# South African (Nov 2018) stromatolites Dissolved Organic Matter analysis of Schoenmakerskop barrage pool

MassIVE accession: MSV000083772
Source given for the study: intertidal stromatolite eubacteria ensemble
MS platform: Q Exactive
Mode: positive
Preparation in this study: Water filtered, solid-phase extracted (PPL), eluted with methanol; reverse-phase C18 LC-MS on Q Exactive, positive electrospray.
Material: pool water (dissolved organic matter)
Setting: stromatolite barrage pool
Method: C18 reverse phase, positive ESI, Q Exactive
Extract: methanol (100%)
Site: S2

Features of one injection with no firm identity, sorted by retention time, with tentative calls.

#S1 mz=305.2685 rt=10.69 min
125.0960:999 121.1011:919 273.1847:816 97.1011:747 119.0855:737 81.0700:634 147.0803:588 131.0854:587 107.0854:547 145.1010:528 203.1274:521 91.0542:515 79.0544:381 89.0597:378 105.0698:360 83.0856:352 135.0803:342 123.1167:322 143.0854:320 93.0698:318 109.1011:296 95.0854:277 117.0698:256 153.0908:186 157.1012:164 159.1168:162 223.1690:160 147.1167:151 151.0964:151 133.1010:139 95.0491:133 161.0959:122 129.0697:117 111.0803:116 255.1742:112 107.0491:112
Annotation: [M+H]+ of C17H36O4; a weak lead is 2-[2-(2-undecoxyethoxy)ethoxy]ethanol, CCCCCCCCCCCOCCOCCOCCO or something close to it. Likely class: Organooxygen compounds. This scan alone may not settle the call. (p = 0.52).
Structure candidates for C17H36O4 [M+H]+, most likely first: 2-[2-(2-undecoxyethoxy)ethoxy]ethanol, CCCCCCCCCCCOCCOCCOCCO: 52%; other: 48%
Peak formulas, by exact mass: 79.0544 C6H7+; 81.0700 C6H9+; 83.0856 C6H11+; 91.0542 C7H7+; 93.0698 C7H9+; 95.0491 C6H7O+; 95.0854 C7H11+; 97.1011 C7H13+; 105.0698 C8H9+; 107.0854 C8H11+ loss of C9H26O4; 109.1011 C8H13+ loss of C9H24O4; 111.0803 C7H11O+ loss of C10H26O3; 119.0855 C9H11+ loss of C8H26O4; 123.1167 C9H15+ loss of C8H22O4; 125.0960 C8H13O+ loss of C9H24O3; 133.1010 C10H13+ loss of C7H24O4; 147.1167 C11H15+ loss of C6H22O4; 151.0964 C6H15O4+ loss of C11H22

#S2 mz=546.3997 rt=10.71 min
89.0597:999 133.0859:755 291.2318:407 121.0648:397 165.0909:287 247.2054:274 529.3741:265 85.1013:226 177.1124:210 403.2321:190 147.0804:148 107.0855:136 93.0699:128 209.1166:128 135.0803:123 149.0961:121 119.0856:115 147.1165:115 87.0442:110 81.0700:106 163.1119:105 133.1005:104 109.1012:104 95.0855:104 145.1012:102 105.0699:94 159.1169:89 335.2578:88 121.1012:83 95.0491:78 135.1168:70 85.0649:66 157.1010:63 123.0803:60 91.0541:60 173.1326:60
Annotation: [M+NH4]+ of C29H52O8; a weak lead is CCCCCCCCCc1ccc(OCCOCCOCCOCCOCCOCCOCCO)cc1 or something close to it. (p = 0.52).
Structure candidates for C29H52O8 [M+NH4]+, most likely first: CCCCCCCCCc1ccc(OCCOCCOCCOCCOCCOCCOCCO)cc1: 23%; CCCCCCC(C)(C)c1ccc(OCCOCCOCCOCCOCCOCCOCCO)cc1: 11%; CCCCCCCCCc1ccccc1OCCOCCOCCOCCOCCOCCOCCO: 5%; CCC(C)CCC(CC)c1ccc(OCCOCCOCCOCCOCCOCCOCCO)cc1: 4%; other: 57%
Peak formulas, by exact mass: 81.0700 C6H9+; 85.0649 C5H9O+; 85.1013 C6H13+; 87.0442 C4H7O2+; 91.0541 C7H7+; 93.0699 C7H9+; 95.0491 C6H7O+; 95.0855 C7H11+; 105.0699 C8H9+; 107.0855 C8H11+; 109.1012 C8H13+; 119.0856 C9H11+; 121.0648 C8H9O+; 123.0803 C8H11O+; 133.1005 C10H13+; 135.0803 C9H11O+; 135.1168 C10H15+; 145.1012 C11H13+; 147.0804 C10H11O+; 147.1165 C11H15+; 149.0961 C10H13O+; 157.1010 C12H13+; 159.1169 C12H15+; 163.1119 C11H15O+; 165.0909 C10H13O2+; 173.1326 C13H17+; 209.1166 C12H17O3+; 247.2054 C17H27O+; 291.2318 C19H31O2+; 403.2321 C20H35O8+ loss of C9H21N; 529.3741 C29H53O8+ loss of NH3

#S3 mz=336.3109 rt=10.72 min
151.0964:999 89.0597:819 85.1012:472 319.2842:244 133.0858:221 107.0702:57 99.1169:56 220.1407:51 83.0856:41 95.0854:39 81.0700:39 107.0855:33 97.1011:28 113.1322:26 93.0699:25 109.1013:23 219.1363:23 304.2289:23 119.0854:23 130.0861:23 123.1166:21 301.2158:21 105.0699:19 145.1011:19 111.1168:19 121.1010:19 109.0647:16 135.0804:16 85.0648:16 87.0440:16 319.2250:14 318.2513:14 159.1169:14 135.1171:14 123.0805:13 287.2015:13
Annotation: Likely Triethylene Glycol Monododecyl Ether, CCCCCCCCCCCCOCCOCCOCCO or a close isomer (C18H38O4, [M+NH4]+). Likely class: Organooxygen compounds. (p = 0.71).
Structure candidates for C18H38O4 [M+NH4]+, most likely first: Triethylene Glycol Monododecyl Ether, CCCCCCCCCCCCOCCOCCOCCO: 71%; 2-[2-[2-(10-methylundecoxy)ethoxy]ethoxy]ethanol, CC(C)CCCCCCCCCOCCOCCOCCO: 6%; 2-[2-[2-(3-methylundecoxy)ethoxy]ethoxy]ethanol, CCCCCCCCC(C)CCOCCOCCOCCO: 5%; 2-[2-[2-(9-methylundecoxy)ethoxy]ethoxy]ethanol, CCC(C)CCCCCCCCOCCOCCOCCO: 4%; 2-[2-[2-(5-methylundecoxy)ethoxy]ethoxy]ethanol, CCCCCCC(C)CCCCOCCOCCOCCO: 3%; other: 11%
Peak formulas, by exact mass: 83.0856 C6H11+; 85.1012 C6H13+; 99.1169 C7H15+; 107.0702 C4H11O3+; 151.0964 C6H15O4+ loss of C12H27N; 319.2842 C18H39O4+ loss of NH3

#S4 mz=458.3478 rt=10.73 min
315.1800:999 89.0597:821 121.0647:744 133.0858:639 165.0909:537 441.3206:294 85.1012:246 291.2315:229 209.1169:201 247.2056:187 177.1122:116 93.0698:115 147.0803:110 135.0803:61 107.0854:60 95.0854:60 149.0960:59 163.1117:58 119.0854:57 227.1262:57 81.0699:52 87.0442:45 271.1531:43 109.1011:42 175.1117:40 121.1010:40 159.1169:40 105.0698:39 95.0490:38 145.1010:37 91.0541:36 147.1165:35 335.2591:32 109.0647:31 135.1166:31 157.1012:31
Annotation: [M+NH4]+ of C25H44O6; a weak lead is CCCCCCCCCc1ccc(OCCOCCOCCOCCOCCO)cc1 or something close to it. (p = 0.51).
Structure candidates for C25H44O6 [M+NH4]+, most likely first: CCCCCCC(C)(C)c1ccc(OCCOCCOCCOCCOCCO)cc1: 28%; CCCCCCCCCc1ccc(OCCOCCOCCOCCOCCO)cc1: 14%; other: 58%
Peak formulas, by exact mass: 81.0699 C6H9+; 85.1012 C6H13+; 87.0442 C4H7O2+; 93.0698 C7H9+; 95.0854 C7H11+; 107.0854 C8H11+; 109.1011 C8H13+; 119.0854 C9H11+; 121.0647 C8H9O+; 135.0803 C9H11O+; 147.0803 C10H11O+; 149.0960 C10H13O+; 163.1117 C11H15O+; 165.0909 C10H13O2+; 175.1117 C12H15O+; 209.1169 C12H17O3+; 247.2056 C17H27O+; 271.1531 C14H23O5+ loss of C11H25NO; 315.1800 C16H27O6+ loss of C9H21N; 441.3206 C25H45O6+ loss of NH3

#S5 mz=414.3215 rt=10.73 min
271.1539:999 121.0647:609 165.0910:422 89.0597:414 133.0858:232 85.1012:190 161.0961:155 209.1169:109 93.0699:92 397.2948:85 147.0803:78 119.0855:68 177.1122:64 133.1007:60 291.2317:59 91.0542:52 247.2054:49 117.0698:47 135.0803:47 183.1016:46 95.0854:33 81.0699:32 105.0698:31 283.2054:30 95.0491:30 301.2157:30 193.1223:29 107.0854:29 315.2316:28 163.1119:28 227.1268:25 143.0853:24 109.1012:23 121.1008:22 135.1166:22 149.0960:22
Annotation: Ion C23H44NO5+, likely [M+NH4]+ of C23H40O5; structure open. (p = 0.98).
Structure candidates for C23H40O5 [M+NH4]+, most likely first: CCCCCCC(C)(C)c1ccc(OCCOCCOCCOCCO)cc1: 30%; other: 70%
Peak formulas, by exact mass: 85.1012 C6H13+; 91.0542 C7H7+; 93.0699 C7H9+; 117.0698 C9H9+; 119.0855 C9H11+; 121.0647 C8H9O+; 133.1007 C10H13+; 135.0803 C9H11O+; 147.0803 C10H11O+; 161.0961 C11H13O+; 165.0910 C10H13O2+; 183.1016 C10H15O3+; 209.1169 C12H17O3+; 271.1539 C14H23O5+ loss of C9H21N; 397.2948 C23H41O5+ loss of NH3

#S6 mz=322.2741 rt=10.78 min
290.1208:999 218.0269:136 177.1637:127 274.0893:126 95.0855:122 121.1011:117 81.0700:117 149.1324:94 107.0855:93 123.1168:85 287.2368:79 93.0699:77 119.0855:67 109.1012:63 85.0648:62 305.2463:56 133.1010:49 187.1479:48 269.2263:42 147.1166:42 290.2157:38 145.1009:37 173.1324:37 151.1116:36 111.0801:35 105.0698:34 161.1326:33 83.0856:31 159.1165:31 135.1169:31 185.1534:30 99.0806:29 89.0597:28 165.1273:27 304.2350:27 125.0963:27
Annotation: Ion C20H36NO2+, likely [M+NH4]+ of C20H32O2; structure open. Some main peaks are unassigned, so the spectrum may be mixed.

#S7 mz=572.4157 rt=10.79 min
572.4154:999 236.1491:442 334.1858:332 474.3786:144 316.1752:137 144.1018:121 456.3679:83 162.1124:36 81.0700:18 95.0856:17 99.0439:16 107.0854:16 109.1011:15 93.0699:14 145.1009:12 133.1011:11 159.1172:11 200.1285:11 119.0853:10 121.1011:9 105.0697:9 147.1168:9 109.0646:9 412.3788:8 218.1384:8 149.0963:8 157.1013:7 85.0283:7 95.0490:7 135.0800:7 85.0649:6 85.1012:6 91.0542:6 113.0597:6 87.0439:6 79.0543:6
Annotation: Ion formula probably C31H58NO8+.
Peak formulas, by exact mass: 81.0700 C6H9+; 144.1018 C7H14NO2+; 162.1124 C7H16NO3+; 236.1491 C10H22NO5+; 316.1752 C15H26NO6+; 334.1858 C15H28NO7+; 456.3679 C26H50NO5+ loss of C5H8O3; 474.3786 C26H52NO6+ loss of C5H6O2; 572.4154 C31H58NO8+ precursor

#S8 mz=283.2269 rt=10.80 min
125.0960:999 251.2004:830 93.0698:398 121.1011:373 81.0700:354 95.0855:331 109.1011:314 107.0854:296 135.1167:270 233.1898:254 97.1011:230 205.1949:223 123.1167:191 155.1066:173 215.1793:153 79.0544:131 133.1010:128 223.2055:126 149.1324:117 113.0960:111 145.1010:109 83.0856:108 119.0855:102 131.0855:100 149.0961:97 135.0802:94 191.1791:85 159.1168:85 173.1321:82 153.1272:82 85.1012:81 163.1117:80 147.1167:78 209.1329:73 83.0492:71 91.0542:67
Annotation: Tentatively the lipid FA 16:2;O methyl ester (C17H30O3, [M+H]+). (p = 0.83).
Peak formulas, by exact mass: 79.0544 C6H7+; 81.0700 C6H9+; 83.0492 C5H7O+; 83.0856 C6H11+; 85.1012 C6H13+ loss of C11H18O3; 91.0542 C7H7+ loss of C10H24O3; 93.0698 C7H9+ loss of C10H22O3; 95.0855 C7H11+ loss of C10H20O3; 97.1011 C7H13+ loss of C10H18O3; 107.0854 C8H11+ loss of C9H20O3; 109.1011 C8H13+ loss of C9H18O3; 113.0960 C7H13O+ loss of C10H18O2; 119.0855 C9H11+ loss of C8H20O3; 123.1167 C9H15+ loss of C8H16O3; 125.0960 C8H13O+ loss of C9H18O2; 131.0855 C10H11+ loss of C7H20O3; 133.1010 C10H13+ loss of C7H18O3; 135.0802 C9H11O+ loss of C8H20O2; 135.1167 C10H15+ loss of C7H16O3; 145.1010 C11H13+ loss of C6H18O3; 147.1167 C11H15+ loss of C6H16O3; 149.0961 C10H13O+ loss of C7H18O2; 149.1324 C11H17+ loss of C6H14O3; 153.1272 C10H17O+ loss of C7H14O2; 155.1066 C9H15O2+ loss of C8H16O; 191.1791 C14H23+ loss of C3H8O3; 205.1949 C15H25+ loss of C2H6O3; 215.1793 C16H23+ loss of CH8O3; 223.2055 C15H27O+ loss of C2H4O2; 233.1898 C16H25O+ loss of CH6O2; 251.2004 C16H27O2+ loss of CH4O

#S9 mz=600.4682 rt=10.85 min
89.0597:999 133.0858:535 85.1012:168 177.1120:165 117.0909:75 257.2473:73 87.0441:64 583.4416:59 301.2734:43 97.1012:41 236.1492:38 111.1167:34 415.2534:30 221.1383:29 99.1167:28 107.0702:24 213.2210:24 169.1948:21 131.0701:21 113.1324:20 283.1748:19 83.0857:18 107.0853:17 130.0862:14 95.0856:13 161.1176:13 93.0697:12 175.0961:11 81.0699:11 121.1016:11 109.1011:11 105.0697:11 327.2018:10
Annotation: [M+NH4]+ of C30H62O10; a weak lead is CCCCCCCCCCOCC(C)OCC(C)OCCOCCOCCOCCOCCOCCOCCO or something close to it. Likely class: Organooxygen compounds. (p = 0.52).
Structure candidates for C30H62O10 [M+NH4]+, most likely first: CCCCCCCCCCOCC(C)OCC(C)OCCOCCOCCOCCOCCOCCOCCO: 38%; Polidocanol, CCCCCCCCCCCCOCCOCCOCCOCCOCCOCCOCCOCCOCCO: 3%; other: 59%
Peak formulas, by exact mass: 85.1012 C6H13+; 87.0441 C4H7O2+; 89.0597 C4H9O2+; 97.1012 C7H13+; 117.0909 C6H13O2+; 133.0858 C6H13O3+; 177.1120 C8H17O4+; 257.2473 C16H33O2+; 301.2734 C18H37O3+; 583.4416 C30H63O10+ loss of NH3

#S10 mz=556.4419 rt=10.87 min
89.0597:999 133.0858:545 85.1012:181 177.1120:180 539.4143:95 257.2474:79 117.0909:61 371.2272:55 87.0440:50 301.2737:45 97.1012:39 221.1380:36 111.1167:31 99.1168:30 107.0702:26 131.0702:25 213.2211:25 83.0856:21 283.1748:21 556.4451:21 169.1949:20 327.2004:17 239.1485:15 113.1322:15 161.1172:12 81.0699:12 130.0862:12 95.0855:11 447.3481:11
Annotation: [M+NH4]+ of C28H58O9; a weak lead is Octaethylene glycol monododecyl ether, CCCCCCCCCCCCOCCOCCOCCOCCOCCOCCOCCOCCO or something close to it. Likely class: Organooxygen compounds. (p = 0.53).
Structure candidates for C28H58O9 [M+NH4]+, most likely first: Octaethylene glycol monododecyl ether, CCCCCCCCCCCCOCCOCCOCCOCCOCCOCCOCCOCCO: 41%; other: 59%
Peak formulas, by exact mass: 85.1012 C6H13+; 87.0440 C4H7O2+; 89.0597 C4H9O2+; 117.0909 C6H13O2+; 133.0858 C6H13O3+; 177.1120 C8H17O4+; 257.2474 C16H33O2+; 301.2737 C18H37O3+; 371.2272 C16H35O9+ loss of C12H27N; 539.4143 C28H59O9+ loss of NH3; 556.4451 C28H62NO9+ precursor

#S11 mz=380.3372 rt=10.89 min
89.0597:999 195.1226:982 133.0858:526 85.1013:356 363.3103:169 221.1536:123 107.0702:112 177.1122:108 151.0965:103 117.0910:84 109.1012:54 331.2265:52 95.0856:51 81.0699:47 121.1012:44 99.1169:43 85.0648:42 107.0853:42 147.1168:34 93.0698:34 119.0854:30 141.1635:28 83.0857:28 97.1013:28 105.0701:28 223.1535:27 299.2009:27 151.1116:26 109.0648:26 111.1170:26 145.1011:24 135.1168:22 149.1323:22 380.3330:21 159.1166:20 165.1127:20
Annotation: Likely 3,6,9,12-Tetraoxatetracosan-1-ol, CCCCCCCCCCCCOCCOCCOCCOCCO or a close isomer (C20H42O5, [M+NH4]+). Likely class: Organooxygen compounds. (p = 0.80).
Structure candidates for C20H42O5 [M+NH4]+, most likely first: 3,6,9,12-Tetraoxatetracosan-1-ol, CCCCCCCCCCCCOCCOCCOCCOCCO: 80%; 2-[2-[2-[2-(3-methylundecoxy)ethoxy]ethoxy]ethoxy]ethanol, CCCCCCCCC(C)CCOCCOCCOCCOCCO: 6%; other: 14%
Peak formulas, by exact mass: 81.0699 C6H9+; 85.0648 C5H9O+; 85.1013 C6H13+; 95.0856 C7H11+; 99.1169 C7H15+; 107.0702 C4H11O3+; 107.0853 C8H11+; 109.1012 C8H13+; 117.0910 C6H13O2+; 151.0965 C6H15O4+; 195.1226 C8H19O5+ loss of C12H27N; 363.3103 C20H43O5+ loss of NH3; 380.3330 C20H46NO5+ precursor

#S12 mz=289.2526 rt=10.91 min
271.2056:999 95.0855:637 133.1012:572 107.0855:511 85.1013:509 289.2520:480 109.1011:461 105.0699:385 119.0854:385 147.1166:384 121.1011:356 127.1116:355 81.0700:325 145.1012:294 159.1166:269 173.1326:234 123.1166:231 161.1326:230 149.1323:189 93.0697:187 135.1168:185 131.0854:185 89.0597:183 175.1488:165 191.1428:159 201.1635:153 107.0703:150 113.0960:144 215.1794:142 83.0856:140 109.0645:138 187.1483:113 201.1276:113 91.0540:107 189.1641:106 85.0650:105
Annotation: Ion C20H33O+, likely [M+H]+ of C20H32O; structure open. (p = 0.77).
Peak formulas, by exact mass: 81.0700 C6H9+; 83.0856 C6H11+; 85.0650 C5H9O+; 85.1013 C6H13+; 91.0540 C7H7+ loss of C13H26O; 93.0697 C7H9+ loss of C13H24O; 95.0855 C7H11+ loss of C13H22O; 105.0699 C8H9+ loss of C12H24O; 107.0855 C8H11+ loss of C12H22O; 109.0645 C7H9O+ loss of C13H24; 109.1011 C8H13+ loss of C12H20O; 113.0960 C7H13O+ loss of C13H20; 119.0854 C9H11+ loss of C11H22O; 123.1166 C9H15+ loss of C11H18O; 127.1116 C8H15O+ loss of C12H18; 131.0854 C10H11+ loss of C10H22O; 133.1012 C10H13+ loss of C10H20O; 135.1168 C10H15+ loss of C10H18O; 145.1012 C11H13+ loss of C9H20O; 147.1166 C11H15+ loss of C9H18O; 149.1323 C11H17+ loss of C9H16O; 159.1166 C12H15+ loss of C8H18O; 161.1326 C12H17+ loss of C8H16O; 173.1326 C13H17+ loss of C7H16O; 175.1488 C13H19+ loss of C7H14O; 187.1483 C14H19+ loss of C6H14O; 189.1641 C14H21+ loss of C6H12O; 191.1428 C13H19O+ loss of C7H14; 201.1635 C15H21+ loss of C5H12O; 215.1794 C16H23+ loss of C4H10O; 289.2520 C20H33O+ precursor

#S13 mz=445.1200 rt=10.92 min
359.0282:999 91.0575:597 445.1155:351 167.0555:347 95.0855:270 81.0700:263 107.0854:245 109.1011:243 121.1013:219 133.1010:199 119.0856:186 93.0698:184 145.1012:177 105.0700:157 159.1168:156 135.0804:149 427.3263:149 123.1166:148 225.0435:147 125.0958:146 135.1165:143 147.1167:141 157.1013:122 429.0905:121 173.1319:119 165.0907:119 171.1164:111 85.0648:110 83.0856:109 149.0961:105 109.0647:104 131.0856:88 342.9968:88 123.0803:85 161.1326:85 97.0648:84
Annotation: Ion formula probably C23H20F3N2O2S+. This ion alone may not settle the call. (p = 0.63).
Peak formulas, by exact mass: 81.0700 C6H9+; 83.0856 C6H11+; 85.0648 C5H9O+; 91.0575 C4H11S+; 93.0698 C7H9+; 95.0855 C7H11+; 97.0648 C6H9O+; 107.0854 C8H11+; 109.0647 C7H9O+; 109.1011 C8H13+; 119.0856 C9H11+; 123.0803 C8H11O+; 123.1166 C9H15+; 125.0958 C8H13O+; 133.1010 C10H13+; 135.0804 C9H11O+; 135.1165 C10H15+; 145.1012 C11H13+; 147.1167 C11H15+; 149.0961 C10H13O+; 159.1168 C12H15+; 161.1326 C12H17+; 165.0907 C10H13O2+; 171.1164 C13H15+; 173.1319 C13H17+; 445.1155 C23H20F3N2O2S+ precursor

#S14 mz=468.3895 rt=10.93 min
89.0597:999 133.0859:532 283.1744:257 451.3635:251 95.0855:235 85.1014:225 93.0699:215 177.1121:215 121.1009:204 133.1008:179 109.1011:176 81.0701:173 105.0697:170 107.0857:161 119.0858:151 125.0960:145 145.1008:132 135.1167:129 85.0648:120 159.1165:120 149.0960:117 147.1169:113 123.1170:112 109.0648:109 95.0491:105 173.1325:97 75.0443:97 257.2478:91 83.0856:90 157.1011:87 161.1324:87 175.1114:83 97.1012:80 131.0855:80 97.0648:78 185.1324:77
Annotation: Ion formula probably C24H54NO7+. (p = 0.58).
Structure candidates for C24H50O7 [M+NH4]+, most likely first: Hexaethylene glycol monododecyl ether, CCCCCCCCCCCCOCCOCCOCCOCCOCCOCCO: 12%; other: 88%
Peak formulas, by exact mass: 75.0443 C3H7O2+; 81.0701 C6H9+; 83.0856 C6H11+; 85.0648 C5H9O+; 85.1014 C6H13+; 93.0699 C7H9+; 95.0491 C6H7O+; 95.0855 C7H11+; 97.0648 C6H9O+; 97.1012 C7H13+; 105.0697 C8H9+; 107.0857 C8H11+; 109.0648 C7H9O+; 109.1011 C8H13+; 119.0858 C9H11+; 123.1170 C9H15+; 125.0960 C8H13O+; 131.0855 C10H11+; 133.1008 C10H13+; 135.1167 C10H15+; 145.1008 C11H13+; 147.1169 C11H15+; 149.0960 C10H13O+; 157.1011 C12H13+; 159.1165 C12H15+; 161.1324 C12H17+; 173.1325 C13H17+; 175.1114 C12H15O+; 185.1324 C14H17+; 257.2478 C16H33O2+; 283.1744 C12H27O7+ loss of C12H27N; 451.3635 C24H51O7+ loss of NH3

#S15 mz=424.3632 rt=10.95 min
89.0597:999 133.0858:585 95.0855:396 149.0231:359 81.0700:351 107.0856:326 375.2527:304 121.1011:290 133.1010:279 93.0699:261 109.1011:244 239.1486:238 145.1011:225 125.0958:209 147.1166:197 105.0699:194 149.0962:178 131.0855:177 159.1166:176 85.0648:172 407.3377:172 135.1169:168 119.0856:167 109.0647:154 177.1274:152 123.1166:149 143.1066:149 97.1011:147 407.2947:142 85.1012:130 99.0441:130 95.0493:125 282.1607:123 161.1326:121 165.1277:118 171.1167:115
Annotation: [M+NH4]+ of C22H46O6; a weak lead is Laureth-5, CCCCCCCCCCCCOCCOCCOCCOCCOCCO or something close to it. (p = 0.52).
Structure candidates for C22H46O6 [M+NH4]+, most likely first: Laureth-5, CCCCCCCCCCCCOCCOCCOCCOCCOCCO: 52%; CCCCCCCCCCCCC(O)COCCOCCOCCOCCO: 3%; other: 45%
Peak formulas, by exact mass: 81.0700 C6H9+; 85.0648 C5H9O+; 85.1012 C6H13+; 93.0699 C7H9+; 95.0493 C6H7O+; 95.0855 C7H11+; 97.1011 C7H13+; 99.0441 C5H7O2+; 105.0699 C8H9+; 107.0856 C8H11+; 109.0647 C7H9O+; 109.1011 C8H13+; 119.0856 C9H11+; 123.1166 C9H15+; 125.0958 C8H13O+; 131.0855 C10H11+; 133.1010 C10H13+; 135.1169 C10H15+; 143.1066 C8H15O2+; 145.1011 C11H13+; 147.1166 C11H15+; 149.0962 C10H13O+; 159.1166 C12H15+; 161.1326 C12H17+; 165.1277 C11H17O+; 171.1167 C13H15+; 177.1274 C12H17O+; 239.1486 C10H23O6+ loss of C12H27N; 407.3377 C22H47O6+ loss of NH3

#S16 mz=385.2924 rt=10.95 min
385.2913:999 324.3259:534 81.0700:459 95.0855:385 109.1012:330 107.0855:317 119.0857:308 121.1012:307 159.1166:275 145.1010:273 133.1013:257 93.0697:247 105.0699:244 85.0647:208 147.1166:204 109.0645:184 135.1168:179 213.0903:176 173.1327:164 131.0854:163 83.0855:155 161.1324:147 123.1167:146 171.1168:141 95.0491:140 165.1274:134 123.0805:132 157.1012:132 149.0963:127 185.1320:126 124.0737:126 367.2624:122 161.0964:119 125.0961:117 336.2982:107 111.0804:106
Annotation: The ion is C20H42NaO5+. This ion alone may not settle the call. (p = 0.97).
Peak formulas, by exact mass: 81.0700 C6H9+; 83.0855 C6H11+; 85.0647 C5H9O+; 93.0697 C7H9+; 95.0491 C6H7O+; 95.0855 C7H11+; 105.0699 C8H9+; 107.0855 C8H11+; 109.0645 C7H9O+; 109.1012 C8H13+; 111.0804 C7H11O+; 119.0857 C9H11+; 123.0805 C8H11O+; 123.1167 C9H15+; 125.0961 C8H13O+; 131.0854 C10H11+; 133.1013 C10H13+; 135.1168 C10H15+; 145.1010 C11H13+; 147.1166 C11H15+; 149.0963 C10H13O+; 159.1166 C12H15+; 161.1324 C12H17+; 165.1274 C11H17O+; 173.1327 C13H17+; 385.2913 C20H42NaO5+ precursor
